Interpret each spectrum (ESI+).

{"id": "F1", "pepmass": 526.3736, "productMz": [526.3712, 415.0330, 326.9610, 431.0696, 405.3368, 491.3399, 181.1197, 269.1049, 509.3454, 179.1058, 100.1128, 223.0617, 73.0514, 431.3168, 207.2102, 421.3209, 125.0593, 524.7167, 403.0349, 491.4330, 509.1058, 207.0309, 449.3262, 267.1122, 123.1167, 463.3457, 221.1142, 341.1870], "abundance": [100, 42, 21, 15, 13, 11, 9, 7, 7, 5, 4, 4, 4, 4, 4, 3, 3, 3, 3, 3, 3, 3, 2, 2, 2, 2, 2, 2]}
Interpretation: Mass differences fit H2O + NH3 to 491.3399. Fragments with one fitting formula: 123.1167 C9H15+, 100.1128 C6H14N+. No confident formula. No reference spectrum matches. RT = 3.5 min

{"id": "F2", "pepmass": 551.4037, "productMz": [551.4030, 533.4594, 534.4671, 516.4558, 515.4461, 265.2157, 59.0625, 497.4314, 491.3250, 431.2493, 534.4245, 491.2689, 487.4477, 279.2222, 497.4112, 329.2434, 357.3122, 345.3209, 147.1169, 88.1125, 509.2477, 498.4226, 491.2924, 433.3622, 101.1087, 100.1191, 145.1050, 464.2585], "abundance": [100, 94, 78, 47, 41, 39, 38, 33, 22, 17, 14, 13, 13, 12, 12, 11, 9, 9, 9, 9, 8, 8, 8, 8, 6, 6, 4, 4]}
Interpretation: Fragments with one fitting formula: 147.1169 C11H15+, 88.1125 C5H14N+. No confident formula. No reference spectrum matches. RT = 3.5 min

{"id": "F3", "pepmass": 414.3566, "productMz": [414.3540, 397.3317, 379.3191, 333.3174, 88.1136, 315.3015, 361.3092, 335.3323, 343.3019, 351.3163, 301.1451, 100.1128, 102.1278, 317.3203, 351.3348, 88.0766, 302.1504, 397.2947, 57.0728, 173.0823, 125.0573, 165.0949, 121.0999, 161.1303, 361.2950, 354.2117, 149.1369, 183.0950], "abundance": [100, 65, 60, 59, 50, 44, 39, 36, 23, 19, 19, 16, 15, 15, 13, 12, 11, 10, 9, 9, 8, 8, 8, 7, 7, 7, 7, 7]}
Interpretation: The ion is C24H48NO4+. This scan alone may not settle the call. RT = 3.6 min

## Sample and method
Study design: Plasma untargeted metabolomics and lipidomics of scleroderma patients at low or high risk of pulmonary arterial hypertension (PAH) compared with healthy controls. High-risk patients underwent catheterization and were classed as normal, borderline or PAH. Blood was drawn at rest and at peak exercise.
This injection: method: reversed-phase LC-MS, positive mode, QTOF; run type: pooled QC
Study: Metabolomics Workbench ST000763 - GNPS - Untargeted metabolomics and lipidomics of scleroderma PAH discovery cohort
